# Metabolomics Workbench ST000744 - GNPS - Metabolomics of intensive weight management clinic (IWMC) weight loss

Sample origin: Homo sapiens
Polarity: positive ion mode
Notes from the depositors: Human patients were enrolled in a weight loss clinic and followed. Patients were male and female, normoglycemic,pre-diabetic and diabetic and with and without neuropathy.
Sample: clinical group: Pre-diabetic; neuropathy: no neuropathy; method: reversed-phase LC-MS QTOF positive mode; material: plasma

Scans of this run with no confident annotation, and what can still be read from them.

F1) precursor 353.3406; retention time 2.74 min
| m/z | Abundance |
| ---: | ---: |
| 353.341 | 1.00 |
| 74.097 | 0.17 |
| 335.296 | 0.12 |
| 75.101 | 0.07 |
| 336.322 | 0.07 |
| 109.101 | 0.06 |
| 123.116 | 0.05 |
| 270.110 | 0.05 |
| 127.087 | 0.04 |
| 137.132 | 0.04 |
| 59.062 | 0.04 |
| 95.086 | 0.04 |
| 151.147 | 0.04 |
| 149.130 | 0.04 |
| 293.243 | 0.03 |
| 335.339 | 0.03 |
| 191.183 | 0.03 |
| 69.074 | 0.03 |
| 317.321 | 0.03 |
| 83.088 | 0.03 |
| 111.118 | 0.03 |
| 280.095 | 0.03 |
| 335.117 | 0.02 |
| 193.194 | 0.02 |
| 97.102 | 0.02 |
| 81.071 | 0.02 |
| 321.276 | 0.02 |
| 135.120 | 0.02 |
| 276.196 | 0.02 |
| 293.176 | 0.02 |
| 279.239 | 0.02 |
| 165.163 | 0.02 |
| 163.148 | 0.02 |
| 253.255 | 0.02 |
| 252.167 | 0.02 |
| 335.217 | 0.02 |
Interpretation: By mass alone: 165.163 C12H21+, 137.132 C10H17+, 127.087 C6H11N2O+, 123.116 C9H15+, 109.101 C8H13+, 97.102 C7H13+, 95.086 C7H11+. Formula: undetermined. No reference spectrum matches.

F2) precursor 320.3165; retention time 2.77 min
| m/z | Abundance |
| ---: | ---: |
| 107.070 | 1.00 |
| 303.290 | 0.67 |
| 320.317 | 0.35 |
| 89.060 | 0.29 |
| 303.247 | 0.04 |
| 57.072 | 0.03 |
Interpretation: Tentatively 2-(2-tetradecoxyethoxy)ethanol, CCCCCCCCCCCCCCOCCOCCO or a related isomer (C18H38O3, [M+NH4]+).
Assigned peaks: 107.070 = C4H11O3+; 303.290 = C18H39O3+ (NH3 lost); 320.317 = precursor
Ranked candidates for C18H38O3 [M+NH4]+: 2-(2-tetradecoxyethoxy)ethanol, CCCCCCCCCCCCCCOCCOCCO 0.62; not listed 0.38

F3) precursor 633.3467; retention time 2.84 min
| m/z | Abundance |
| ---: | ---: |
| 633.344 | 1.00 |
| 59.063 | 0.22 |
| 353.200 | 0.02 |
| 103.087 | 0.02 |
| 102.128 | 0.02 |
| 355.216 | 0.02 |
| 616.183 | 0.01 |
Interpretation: By mass alone: 103.087 C4H11N2O+, 102.128 C6H16N+. Formula: undetermined. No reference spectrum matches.
